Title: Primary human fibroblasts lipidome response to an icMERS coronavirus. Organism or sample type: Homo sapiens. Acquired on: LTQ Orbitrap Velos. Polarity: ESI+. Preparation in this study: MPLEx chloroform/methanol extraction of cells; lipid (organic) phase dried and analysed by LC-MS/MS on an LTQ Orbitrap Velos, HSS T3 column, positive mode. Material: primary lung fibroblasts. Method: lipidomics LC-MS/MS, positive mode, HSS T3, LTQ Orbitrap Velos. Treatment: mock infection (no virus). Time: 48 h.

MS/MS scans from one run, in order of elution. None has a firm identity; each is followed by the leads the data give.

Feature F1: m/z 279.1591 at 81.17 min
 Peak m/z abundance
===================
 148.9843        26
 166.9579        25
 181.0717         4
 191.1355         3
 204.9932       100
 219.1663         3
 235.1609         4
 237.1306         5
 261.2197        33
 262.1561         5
The ion is C16H23O4+. This scan alone may not settle the call. Much of the strong signal is not assigned to this ion.

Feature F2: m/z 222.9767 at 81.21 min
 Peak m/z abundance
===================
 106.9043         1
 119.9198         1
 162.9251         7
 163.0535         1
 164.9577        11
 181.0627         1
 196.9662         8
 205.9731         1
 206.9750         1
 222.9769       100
Likely inorganic or metal-containing ion. (p = 0.80)

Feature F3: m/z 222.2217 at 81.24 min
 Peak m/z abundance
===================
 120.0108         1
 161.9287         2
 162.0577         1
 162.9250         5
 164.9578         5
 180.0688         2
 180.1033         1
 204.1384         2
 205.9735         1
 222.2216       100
Ion formula probably C15H28N+. This ion alone may not settle the call.

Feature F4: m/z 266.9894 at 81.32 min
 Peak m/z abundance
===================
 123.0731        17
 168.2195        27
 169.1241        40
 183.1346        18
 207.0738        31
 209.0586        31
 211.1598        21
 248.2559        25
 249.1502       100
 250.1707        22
Likely inorganic or metal-containing ion. This scan alone may not settle the call. (p = 0.78)

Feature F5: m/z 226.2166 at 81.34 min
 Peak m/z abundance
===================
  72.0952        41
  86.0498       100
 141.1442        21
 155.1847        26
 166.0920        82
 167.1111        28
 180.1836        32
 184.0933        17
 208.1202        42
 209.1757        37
Ion formula probably C14H28NO+. This scan alone may not settle the call. Much of the strong signal is not assigned to this ion.

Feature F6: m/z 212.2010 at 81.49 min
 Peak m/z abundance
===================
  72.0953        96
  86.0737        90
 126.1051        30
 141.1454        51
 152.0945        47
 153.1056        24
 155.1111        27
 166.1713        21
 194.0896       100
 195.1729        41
Ion formula probably C13H26NO+. Much of the strong signal is not assigned to this ion.

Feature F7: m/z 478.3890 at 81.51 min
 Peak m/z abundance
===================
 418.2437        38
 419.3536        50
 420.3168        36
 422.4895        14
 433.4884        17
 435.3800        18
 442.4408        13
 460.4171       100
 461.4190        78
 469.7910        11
Ion formula probably C29H52NO4+. Much of the strong signal is not assigned to this ion.

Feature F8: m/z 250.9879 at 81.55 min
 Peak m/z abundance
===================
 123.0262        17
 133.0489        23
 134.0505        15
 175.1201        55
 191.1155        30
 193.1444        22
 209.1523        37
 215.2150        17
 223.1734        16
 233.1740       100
Likely inorganic or metal-containing ion. This scan alone may not settle the call. (p = 0.78)

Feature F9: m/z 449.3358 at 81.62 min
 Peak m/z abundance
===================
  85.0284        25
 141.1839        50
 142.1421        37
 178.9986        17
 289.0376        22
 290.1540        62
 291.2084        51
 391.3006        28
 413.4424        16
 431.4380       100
Fragments with one fitting formula: 85.0284 C4H5O2+. Formula: undetermined. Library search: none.

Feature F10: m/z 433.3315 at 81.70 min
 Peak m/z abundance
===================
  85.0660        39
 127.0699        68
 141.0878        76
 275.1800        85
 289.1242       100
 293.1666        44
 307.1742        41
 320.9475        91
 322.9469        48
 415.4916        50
Ion formula probably C27H45O4+. This scan alone may not settle the call. Much of the strong signal is not assigned to this ion.

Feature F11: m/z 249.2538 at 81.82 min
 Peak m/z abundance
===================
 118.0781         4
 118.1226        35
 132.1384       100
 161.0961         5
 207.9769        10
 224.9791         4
Fragments with one fitting formula: 132.1384 C7H18NO+, 118.1226 C6H16NO+. Formula: undetermined. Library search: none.

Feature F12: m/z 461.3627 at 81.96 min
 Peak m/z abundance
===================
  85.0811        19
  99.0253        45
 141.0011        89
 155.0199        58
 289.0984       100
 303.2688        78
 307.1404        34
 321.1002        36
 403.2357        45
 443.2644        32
Ion formula probably C29H49O4+. This scan alone may not settle the call. Much of the strong signal is not assigned to this ion.

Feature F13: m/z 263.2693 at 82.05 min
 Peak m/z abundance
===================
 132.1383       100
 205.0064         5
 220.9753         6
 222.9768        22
Ion formula probably C14H35N2O2+. (p = 0.81).
Fragment ions: 132.1383 C7H18NO+

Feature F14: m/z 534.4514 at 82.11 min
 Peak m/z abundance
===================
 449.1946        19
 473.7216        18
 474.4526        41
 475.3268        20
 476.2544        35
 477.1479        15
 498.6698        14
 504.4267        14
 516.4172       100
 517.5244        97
Ion formula probably C33H60NO4+.

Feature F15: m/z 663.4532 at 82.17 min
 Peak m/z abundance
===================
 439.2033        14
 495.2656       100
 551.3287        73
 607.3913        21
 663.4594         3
Likely Tris(2,4-di-tert-butylphenyl)phosphate, CC(C)(C)c1ccc(OP(=O)(Oc2ccc(C(C)(C)C)cc2C(C)(C)C)Oc2ccc(C(C)(C)C)cc2C(C)(C)C)c(C(C)(C)C)c1 (C42H63O4P, [M+H]+). (p = 0.80).
Possible structures for C42H63O4P [M+H]+ (probability): Tris(2,4-di-tert-butylphenyl)phosphate, CC(C)(C)c1ccc(OP(=O)(Oc2ccc(C(C)(C)C)cc2C(C)(C)C)Oc2ccc(C(C)(C)C)cc2C(C)(C)C)c(C(C)(C)C)c1, p=0.80; tris(3,5-ditert-butylphenyl) phosphate, CC(C)(C)c1cc(OP(=O)(Oc2cc(C(C)(C)C)cc(C(C)(C)C)c2)Oc2cc(C(C)(C)C)cc(C(C)(C)C)c2)cc(C(C)(C)C)c1, p=0.04; other, p=0.16
Fragment ions: 663.4594 C42H64O4P+ (precursor); 607.3913 C38H56O4P+ (loss of C4H8); 551.3287 C34H48O4P+; 495.2656 C30H40O4P+; 439.2033 C26H32O4P+

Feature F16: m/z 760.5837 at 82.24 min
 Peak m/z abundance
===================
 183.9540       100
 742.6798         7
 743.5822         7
The ion is C42H83NO8P+. This scan alone may not settle the call.

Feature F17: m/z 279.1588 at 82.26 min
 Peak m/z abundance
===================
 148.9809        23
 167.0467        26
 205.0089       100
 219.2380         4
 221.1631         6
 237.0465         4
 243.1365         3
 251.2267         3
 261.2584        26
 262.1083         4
The ion is C16H23O4+. This scan alone may not settle the call. Much of the strong signal is not assigned to this ion.

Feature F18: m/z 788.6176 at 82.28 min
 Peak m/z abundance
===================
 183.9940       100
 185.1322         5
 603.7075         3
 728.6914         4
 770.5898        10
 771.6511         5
A weak lead: PC 36:1, C44H86NO8P, [M+H]+. (p = 0.51).
Fragment ions: 185.1322 C14H17+

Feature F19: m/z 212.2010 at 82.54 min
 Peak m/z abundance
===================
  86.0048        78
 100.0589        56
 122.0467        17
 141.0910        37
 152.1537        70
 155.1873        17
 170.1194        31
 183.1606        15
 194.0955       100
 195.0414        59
Ion formula probably C13H26NO+. This scan alone may not settle the call. Much of the strong signal is not assigned to this ion.

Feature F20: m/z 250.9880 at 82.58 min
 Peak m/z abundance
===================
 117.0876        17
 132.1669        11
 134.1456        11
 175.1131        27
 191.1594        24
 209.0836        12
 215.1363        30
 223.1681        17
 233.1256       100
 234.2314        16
Likely inorganic or metal-containing ion. This scan alone may not settle the call. (p = 0.78)

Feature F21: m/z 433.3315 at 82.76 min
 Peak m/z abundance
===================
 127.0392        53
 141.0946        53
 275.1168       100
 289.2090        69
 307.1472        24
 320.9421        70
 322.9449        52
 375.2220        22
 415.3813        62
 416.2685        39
Ion formula probably C27H45O4+. This scan alone may not settle the call. Much of the strong signal is not assigned to this ion.

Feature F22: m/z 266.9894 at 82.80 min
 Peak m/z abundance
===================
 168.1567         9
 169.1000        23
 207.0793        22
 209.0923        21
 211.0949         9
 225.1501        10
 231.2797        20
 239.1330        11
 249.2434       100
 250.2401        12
Likely inorganic or metal-containing ion. This scan alone may not settle the call. (p = 0.78)

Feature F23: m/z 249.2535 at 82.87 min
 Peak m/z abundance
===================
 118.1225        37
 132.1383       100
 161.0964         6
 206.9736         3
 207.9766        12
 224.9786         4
Fragments with one fitting formula: 132.1383 C7H18NO+, 118.1225 C6H16NO+. Formula: undetermined. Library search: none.

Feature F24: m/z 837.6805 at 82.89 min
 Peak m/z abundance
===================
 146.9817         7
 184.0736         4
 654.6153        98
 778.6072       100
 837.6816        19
Probably SM 42:1;O2, C47H95N2O6P, as [M+Na]+. (p = 0.80).
Fragment ions: 837.6816 C47H95N2NaO6P+ (precursor); 778.6072 C44H86NNaO6P+ (loss of C3H9N); 146.9817 C2H5NaO4P+

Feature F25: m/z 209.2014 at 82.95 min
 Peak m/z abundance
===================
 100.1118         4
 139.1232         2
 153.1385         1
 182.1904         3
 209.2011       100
Likely formula C13H24N2 ([M+H]+, ion C13H25N2+). (p = 0.82).
Fragment ions: 209.2011 C13H25N2+ (precursor); 182.1904 C12H24N+ (loss of HCN); 153.1385 C9H17N2+ (loss of C4H8); 139.1232 C8H15N2+ (loss of C5H10); 100.1118 C6H14N+

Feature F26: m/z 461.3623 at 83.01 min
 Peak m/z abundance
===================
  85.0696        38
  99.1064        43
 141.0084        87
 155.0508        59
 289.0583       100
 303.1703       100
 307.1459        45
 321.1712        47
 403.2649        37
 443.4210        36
Ion formula probably C29H49O4+. This scan alone may not settle the call. Much of the strong signal is not assigned to this ion.

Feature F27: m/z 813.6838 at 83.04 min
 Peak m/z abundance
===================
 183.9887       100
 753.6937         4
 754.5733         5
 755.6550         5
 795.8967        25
Likely formula C47H93N2O6P ([M+H]+, ion C47H94N2O6P+). This scan alone may not settle the call. (p = 0.80)

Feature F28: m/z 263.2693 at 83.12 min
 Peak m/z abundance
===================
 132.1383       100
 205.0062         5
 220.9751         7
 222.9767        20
Ion formula probably C14H35N2O2+. (p = 0.81).
Fragment ions: 132.1383 C7H18NO+

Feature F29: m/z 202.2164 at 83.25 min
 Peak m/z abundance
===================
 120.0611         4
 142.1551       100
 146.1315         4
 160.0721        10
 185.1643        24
Ion formula probably C12H28NO+. Much of the strong signal is not assigned to this ion.

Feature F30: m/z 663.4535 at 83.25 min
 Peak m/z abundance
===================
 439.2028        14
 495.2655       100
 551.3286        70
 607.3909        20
Likely Tris(2,4-di-tert-butylphenyl)phosphate, CC(C)(C)c1ccc(OP(=O)(Oc2ccc(C(C)(C)C)cc2C(C)(C)C)Oc2ccc(C(C)(C)C)cc2C(C)(C)C)c(C(C)(C)C)c1 (C42H63O4P, [M+H]+). Likely class: Organic phosphoric acids and derivatives. (p = 0.80).
Possible structures for C42H63O4P [M+H]+ (probability): Tris(2,4-di-tert-butylphenyl)phosphate, CC(C)(C)c1ccc(OP(=O)(Oc2ccc(C(C)(C)C)cc2C(C)(C)C)Oc2ccc(C(C)(C)C)cc2C(C)(C)C)c(C(C)(C)C)c1, p=0.80; tris(3,5-ditert-butylphenyl) phosphate, CC(C)(C)c1cc(OP(=O)(Oc2cc(C(C)(C)C)cc(C(C)(C)C)c2)Oc2cc(C(C)(C)C)cc(C(C)(C)C)c2)cc(C(C)(C)C)c1, p=0.04; other, p=0.16
Fragment ions: 607.3909 C38H56O4P+ (loss of C4H8); 551.3286 C34H48O4P+; 495.2655 C30H40O4P+; 439.2028 C26H32O4P+

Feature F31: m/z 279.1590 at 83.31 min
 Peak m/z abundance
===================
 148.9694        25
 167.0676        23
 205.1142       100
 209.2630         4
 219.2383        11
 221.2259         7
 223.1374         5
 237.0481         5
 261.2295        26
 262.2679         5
The ion is C16H23O4+. This scan alone may not settle the call. Much of the strong signal is not assigned to this ion.

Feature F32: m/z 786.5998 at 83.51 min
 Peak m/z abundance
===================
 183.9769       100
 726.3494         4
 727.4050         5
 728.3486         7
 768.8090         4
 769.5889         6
Ion formula probably C44H85NO8P+. (p = 0.72)

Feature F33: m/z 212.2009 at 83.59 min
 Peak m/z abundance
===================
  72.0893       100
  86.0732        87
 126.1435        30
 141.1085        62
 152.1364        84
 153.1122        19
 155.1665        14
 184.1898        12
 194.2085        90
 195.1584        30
Ion formula probably C13H26NO+. Much of the strong signal is not assigned to this ion.

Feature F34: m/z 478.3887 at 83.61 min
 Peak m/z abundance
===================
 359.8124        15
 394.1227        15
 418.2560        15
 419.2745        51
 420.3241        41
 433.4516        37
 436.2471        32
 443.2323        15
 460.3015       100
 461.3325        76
Ion formula probably C29H52NO4+. Much of the strong signal is not assigned to this ion.
